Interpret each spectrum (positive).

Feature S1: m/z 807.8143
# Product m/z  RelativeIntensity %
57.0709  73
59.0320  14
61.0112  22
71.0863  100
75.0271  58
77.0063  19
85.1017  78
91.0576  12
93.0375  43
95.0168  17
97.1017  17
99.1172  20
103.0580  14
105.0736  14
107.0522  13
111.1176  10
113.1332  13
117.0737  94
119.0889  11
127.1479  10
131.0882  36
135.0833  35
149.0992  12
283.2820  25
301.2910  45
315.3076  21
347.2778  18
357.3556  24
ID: By mass alone: 113.1332 C8H17+, 111.1176 C8H15+, 99.1172 C7H15+, 97.1017 C7H13+, 85.1017 C6H13+, 71.0863 C5H11+. RT 17.0 min. Collision energy 30.

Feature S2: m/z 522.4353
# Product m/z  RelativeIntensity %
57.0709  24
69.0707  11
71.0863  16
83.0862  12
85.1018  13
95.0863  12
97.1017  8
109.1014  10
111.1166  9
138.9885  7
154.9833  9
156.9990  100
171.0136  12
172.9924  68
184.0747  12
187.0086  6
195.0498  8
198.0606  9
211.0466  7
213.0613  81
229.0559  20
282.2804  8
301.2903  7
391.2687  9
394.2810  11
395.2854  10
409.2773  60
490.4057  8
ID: Tentative composition C28H60NO7+. This spectrum alone may not be enough to confirm it. RT 17.0 min. Collision energy 30.

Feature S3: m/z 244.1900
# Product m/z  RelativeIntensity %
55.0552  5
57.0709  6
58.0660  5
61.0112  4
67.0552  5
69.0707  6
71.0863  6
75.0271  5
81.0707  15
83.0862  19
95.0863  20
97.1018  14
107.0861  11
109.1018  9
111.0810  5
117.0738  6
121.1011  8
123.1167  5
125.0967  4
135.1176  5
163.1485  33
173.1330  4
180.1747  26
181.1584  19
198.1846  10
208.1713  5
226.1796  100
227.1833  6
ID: Likely formula C13H25NO3 ([M+H]+, ion C13H26NO3+). RT 17.0 min. Collision energy 30.
Assigned peaks: 55.0552 = C4H7+; 57.0709 = C4H9+; 58.0660 = C3H8N+; 67.0552 = C5H7+; 69.0707 = C5H9+; 71.0863 = C5H11+; 81.0707 = C6H9+; 83.0862 = C6H11+; 95.0863 = C7H11+; 97.1018 = C7H13+; 107.0861 = C8H11+; 109.1018 = C8H13+; 111.0810 = C7H11O+; 121.1011 = C9H13+; 123.1167 = C9H15+; 135.1176 = C10H15+; 163.1485 = C12H19+ loss of CH7NO3; 173.1330 = C13H17+ loss of H9NO3; 180.1747 = C12H22N+ loss of CH2O2 + H2O; 181.1584 = C12H21O+ loss of CH5NO2; 208.1713 = C13H22NO+ loss of 2 H2O
Structure candidates for C13H25NO3 [M+H]+, most likely first: 21% 13-amino-13-oxotridecanoic acid, NC(=O)CCCCCCCCCCCC(=O)O (in silico); 79% not listed

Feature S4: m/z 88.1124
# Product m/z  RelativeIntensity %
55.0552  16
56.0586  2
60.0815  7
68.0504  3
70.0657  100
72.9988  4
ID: By mass alone: 60.0815 C3H10N+. RT 17.0 min. Collision energy 30.

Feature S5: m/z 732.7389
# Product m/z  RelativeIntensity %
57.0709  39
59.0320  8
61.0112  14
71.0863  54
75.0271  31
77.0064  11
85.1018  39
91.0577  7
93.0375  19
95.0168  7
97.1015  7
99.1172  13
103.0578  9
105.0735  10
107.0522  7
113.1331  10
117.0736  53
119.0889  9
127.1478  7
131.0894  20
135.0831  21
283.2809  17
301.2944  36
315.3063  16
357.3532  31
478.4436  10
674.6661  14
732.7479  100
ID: By mass alone: 113.1331 C8H17+, 99.1172 C7H15+, 97.1015 C7H13+, 85.1018 C6H13+, 71.0863 C5H11+. RT 17.0 min. Collision energy 30.

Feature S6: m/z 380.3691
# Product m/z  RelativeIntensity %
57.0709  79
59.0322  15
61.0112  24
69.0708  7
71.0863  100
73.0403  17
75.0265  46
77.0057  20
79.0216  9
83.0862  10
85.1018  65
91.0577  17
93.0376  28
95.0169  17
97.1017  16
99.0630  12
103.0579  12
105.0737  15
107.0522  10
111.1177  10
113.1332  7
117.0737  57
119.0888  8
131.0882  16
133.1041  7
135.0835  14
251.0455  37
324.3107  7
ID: By mass alone: 113.1332 C8H17+, 111.1177 C8H15+, 97.1017 C7H13+, 85.1018 C6H13+, 83.0862 C6H11+, 73.0403 C2H5N2O+, 71.0863 C5H11+. RT 17.0 min. Collision energy 30.

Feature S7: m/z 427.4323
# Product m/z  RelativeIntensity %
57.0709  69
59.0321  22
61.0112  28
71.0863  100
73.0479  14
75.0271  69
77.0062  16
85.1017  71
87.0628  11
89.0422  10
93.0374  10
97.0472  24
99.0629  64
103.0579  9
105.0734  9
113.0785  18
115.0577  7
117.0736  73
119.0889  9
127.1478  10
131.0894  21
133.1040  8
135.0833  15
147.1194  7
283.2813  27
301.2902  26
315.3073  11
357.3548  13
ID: By mass alone: 85.1017 C6H13+, 71.0863 C5H11+. RT 17.1 min. Collision energy 30.

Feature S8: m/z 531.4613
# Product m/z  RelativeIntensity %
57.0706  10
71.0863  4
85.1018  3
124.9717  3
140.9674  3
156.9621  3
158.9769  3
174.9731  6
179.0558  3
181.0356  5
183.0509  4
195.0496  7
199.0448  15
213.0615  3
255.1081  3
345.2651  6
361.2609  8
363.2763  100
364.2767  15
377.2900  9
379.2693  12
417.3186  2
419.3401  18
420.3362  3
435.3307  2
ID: Ranked ion formulas (unconfirmed): C31H63O6+ (46% of fragment height). The first would be C31H62O6 as [M+H]+. Assuming C31H63O6+: fragment formulas: 377.2900 C20H41O6+, 363.2763 C19H39O6+, 361.2609 C19H37O6+, 345.2651 C19H37O5+, 71.0863 C5H11+, 57.0706 C4H9+. RT 17.1 min. Collision energy 30.

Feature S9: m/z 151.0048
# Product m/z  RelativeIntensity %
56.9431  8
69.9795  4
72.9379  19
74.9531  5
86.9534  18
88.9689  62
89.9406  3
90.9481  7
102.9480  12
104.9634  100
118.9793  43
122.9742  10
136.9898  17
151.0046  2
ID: Reads as inorganic or metal-containing ion. RT 17.1 min. Collision energy 30.

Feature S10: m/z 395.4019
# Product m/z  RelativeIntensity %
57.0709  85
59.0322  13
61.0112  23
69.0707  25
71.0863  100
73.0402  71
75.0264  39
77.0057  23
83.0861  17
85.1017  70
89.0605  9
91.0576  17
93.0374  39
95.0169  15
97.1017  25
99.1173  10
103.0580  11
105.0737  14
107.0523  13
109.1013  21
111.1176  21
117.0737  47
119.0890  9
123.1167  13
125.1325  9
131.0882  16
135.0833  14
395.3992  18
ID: By mass alone: 125.1325 C9H17+, 123.1167 C9H15+, 111.1176 C8H15+, 109.1013 C8H13+, 99.1173 C7H15+, 97.1017 C7H13+, 89.0605 C4H9O2+, 85.1017 C6H13+, 83.0861 C6H11+, 73.0402 C2H5N2O+, 71.0863 C5H11+, 69.0707 C5H9+. RT 17.1 min. Collision energy 30.

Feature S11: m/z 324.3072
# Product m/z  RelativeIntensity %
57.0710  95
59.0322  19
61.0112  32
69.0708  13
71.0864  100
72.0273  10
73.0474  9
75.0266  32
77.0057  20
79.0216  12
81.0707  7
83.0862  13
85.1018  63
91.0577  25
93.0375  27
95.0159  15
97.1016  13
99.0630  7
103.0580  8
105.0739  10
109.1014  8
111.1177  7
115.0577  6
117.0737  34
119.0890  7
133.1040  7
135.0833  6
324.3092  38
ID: By mass alone: 111.1177 C8H15+, 109.1014 C8H13+, 97.1016 C7H13+, 85.1018 C6H13+, 83.0862 C6H11+, 81.0707 C6H9+, 71.0864 C5H11+, 69.0708 C5H9+. RT 17.1 min. Collision energy 30.

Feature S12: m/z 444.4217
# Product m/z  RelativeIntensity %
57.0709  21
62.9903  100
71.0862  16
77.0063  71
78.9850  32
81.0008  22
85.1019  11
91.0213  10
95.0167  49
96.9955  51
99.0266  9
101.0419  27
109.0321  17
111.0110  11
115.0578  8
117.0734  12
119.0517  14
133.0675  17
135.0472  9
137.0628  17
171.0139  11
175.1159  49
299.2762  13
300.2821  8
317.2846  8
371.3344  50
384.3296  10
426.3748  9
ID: By mass alone: 85.1019 C6H13+, 71.0862 C5H11+. RT 17.1 min. Collision energy 30.

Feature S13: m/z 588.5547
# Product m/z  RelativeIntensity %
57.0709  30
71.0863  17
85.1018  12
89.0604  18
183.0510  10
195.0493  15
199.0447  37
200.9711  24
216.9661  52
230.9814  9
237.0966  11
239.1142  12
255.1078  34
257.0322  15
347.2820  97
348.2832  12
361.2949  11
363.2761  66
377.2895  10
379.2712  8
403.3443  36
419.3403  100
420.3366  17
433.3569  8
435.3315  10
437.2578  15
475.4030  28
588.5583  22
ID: Tentative composition C35H74NO5+. This spectrum alone may not be enough to confirm it. Some main peaks are unassigned, so the spectrum may be mixed. RT 17.1 min. Collision energy 30.

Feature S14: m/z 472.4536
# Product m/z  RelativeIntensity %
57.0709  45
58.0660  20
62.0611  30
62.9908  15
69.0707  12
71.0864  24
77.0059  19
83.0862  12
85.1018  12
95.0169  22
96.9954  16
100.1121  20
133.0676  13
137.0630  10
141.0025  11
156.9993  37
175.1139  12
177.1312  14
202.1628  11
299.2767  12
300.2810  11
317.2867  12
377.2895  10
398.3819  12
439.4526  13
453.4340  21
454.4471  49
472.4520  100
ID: Mass differences fit H2O to 454.4471. By mass alone: 100.1121 C6H14N+, 85.1018 C6H13+, 83.0862 C6H11+, 71.0864 C5H11+, 69.0707 C5H9+. RT 17.1 min. Collision energy 30.

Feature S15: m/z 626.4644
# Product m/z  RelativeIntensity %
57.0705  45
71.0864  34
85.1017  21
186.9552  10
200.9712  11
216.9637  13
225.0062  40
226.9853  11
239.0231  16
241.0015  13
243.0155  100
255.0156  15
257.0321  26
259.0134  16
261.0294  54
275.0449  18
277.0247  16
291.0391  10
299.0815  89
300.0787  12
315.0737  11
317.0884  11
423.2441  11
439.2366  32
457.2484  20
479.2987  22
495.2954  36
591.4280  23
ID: By mass alone: 85.1017 C6H13+, 57.0705 C4H9+. RT 17.1 min. Collision energy 30.

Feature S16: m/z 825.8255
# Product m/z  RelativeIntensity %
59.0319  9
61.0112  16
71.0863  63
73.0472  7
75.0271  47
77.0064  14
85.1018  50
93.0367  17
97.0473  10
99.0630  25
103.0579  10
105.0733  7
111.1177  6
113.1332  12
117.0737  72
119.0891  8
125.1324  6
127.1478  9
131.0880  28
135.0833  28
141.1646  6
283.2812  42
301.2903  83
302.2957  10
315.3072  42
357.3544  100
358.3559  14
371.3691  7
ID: By mass alone: 141.1646 C10H21+, 125.1324 C9H17+, 113.1332 C8H17+, 111.1177 C8H15+, 85.1018 C6H13+, 71.0863 C5H11+. RT 17.1 min. Collision energy 30.

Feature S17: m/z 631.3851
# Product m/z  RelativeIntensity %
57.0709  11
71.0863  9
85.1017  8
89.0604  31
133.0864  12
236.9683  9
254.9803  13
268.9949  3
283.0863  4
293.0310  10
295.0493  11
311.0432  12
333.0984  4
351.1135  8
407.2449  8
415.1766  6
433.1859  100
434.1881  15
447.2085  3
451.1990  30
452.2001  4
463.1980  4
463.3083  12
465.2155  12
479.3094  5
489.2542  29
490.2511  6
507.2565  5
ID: By mass alone: 133.0864 C6H13O3+, 89.0604 C4H9O2+, 85.1017 C6H13+, 71.0863 C5H11+. RT 17.1 min. Collision energy 30.

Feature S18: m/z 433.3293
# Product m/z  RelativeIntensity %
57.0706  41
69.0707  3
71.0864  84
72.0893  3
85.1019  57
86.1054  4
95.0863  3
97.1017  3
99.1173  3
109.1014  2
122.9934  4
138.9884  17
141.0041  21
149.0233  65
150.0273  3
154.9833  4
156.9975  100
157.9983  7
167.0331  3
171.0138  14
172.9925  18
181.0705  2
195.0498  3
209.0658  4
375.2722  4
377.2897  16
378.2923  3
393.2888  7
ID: Tentative composition C27H45O4+. RT 17.1 min. Collision energy 30.
Assigned peaks: 57.0706 = C4H9+; 71.0864 = C5H11+; 85.1019 = C6H13+; 149.0233 = C8H5O3+

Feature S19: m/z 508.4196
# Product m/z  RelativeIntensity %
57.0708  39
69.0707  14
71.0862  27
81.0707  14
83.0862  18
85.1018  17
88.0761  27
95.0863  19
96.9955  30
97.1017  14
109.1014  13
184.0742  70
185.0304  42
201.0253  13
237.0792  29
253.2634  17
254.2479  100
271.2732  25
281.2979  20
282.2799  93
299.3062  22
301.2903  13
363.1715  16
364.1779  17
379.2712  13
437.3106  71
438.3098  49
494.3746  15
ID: By mass alone: 109.1014 C8H13+, 97.1017 C7H13+, 95.0863 C7H11+, 88.0761 C4H10NO+, 85.1018 C6H13+, 83.0862 C6H11+, 81.0707 C6H9+, 71.0862 C5H11+, 69.0707 C5H9+. RT 17.1 min. Collision energy 30.

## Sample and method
Source: Homo sapiens
MS platform: Agilent 6545 QTOF
Strain: MDA-MB-231
Genotype: control (empty vector)
Material: breast cancer cells
Extract: 80% methanol
Sample: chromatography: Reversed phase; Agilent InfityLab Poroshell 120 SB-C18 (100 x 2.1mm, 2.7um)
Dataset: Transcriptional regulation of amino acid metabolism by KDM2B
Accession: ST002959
